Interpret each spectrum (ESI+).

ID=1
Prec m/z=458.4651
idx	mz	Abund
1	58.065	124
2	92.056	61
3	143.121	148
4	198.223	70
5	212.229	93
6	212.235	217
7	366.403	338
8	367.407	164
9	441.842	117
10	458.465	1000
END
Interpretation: Best ion formula, uncertain: C32H60N+. This scan alone may not settle the call. Eluted at 7.4 min. Energy setting: 15.

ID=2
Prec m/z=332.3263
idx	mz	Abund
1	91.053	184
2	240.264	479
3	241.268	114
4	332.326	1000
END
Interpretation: Composition C23H42N+; not identified further. This scan alone may not settle the call. Eluted at 7.3 min. Energy setting: 15.

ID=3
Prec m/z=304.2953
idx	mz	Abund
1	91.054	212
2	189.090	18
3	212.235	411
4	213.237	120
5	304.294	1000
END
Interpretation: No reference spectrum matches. Ranked ion formulas (unconfirmed): C16H38N3O2+ (score 0.15, explains 47%). Eluted at 7.4 min. Energy setting: 15.

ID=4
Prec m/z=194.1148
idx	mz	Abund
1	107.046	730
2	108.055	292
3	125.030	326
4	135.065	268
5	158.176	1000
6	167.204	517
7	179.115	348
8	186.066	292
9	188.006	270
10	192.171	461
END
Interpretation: Best ion formula, uncertain: C11H16NO2+. This scan alone may not settle the call. Some main peaks are unassigned, so the spectrum may be mixed. Eluted at 7.6 min. Energy setting: 15.

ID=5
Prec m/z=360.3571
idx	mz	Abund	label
1	91.053	101	C7H7+
2	268.296	399	C18H38N+ (C7H8 lost)
3	269.300	97
4	360.357	1000	precursor
END
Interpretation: [M]+ of C25H46N; probably Cetalkonium, CCCCCCCCCCCCCCCC[N+](C)(C)Cc1ccccc1 or a near isomer. This scan alone may not settle the call. Eluted at 7.3 min. Energy setting: 15.
Ranked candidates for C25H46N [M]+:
  Cetalkonium, CCCCCCCCCCCCCCCC[N+](C)(C)Cc1ccccc1 0.77
  not listed 0.23

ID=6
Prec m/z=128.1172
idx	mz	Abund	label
1	60.959	348
2	72.080	500	C4H10N+ (C2H4N2 lost)
3	77.039	561
4	84.081	1000	C5H10N+ (CH4N2 lost)
5	94.064	379
END
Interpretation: Best ion formula, uncertain: C6H14N3+. Eluted at 7.3 min. Energy setting: 15.
Ranked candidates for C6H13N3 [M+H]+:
  1,2,7-triazaspiro[4.4]nonane, C1CC2(CCNN2)CN1 0.13
  not listed 0.87

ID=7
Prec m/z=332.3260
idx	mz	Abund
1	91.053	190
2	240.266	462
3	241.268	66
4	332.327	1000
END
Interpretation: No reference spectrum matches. Ranked ion formulas (unconfirmed): C18H42N3O2+ (score 0.09, explains 80%). Eluted at 7.5 min. Energy setting: 15.

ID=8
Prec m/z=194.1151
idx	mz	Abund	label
1	75.886	133
2	102.061	70
3	107.047	1000	C7H7O+ (C4H9NO lost)
4	109.058	103
5	135.042	302	C8H7O2+ (C3H9N lost)
6	135.979	112
7	136.042	73
8	146.097	100	C10H12N+ (CH4O2 lost)
9	152.091	54
10	194.114	60	precursor
END
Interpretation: Composition C11H16NO2+; not identified further. This scan alone may not settle the call. Eluted at 7.4 min. Energy setting: 15.

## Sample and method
Mass spectrometer: Waters SYNAPT G2-S
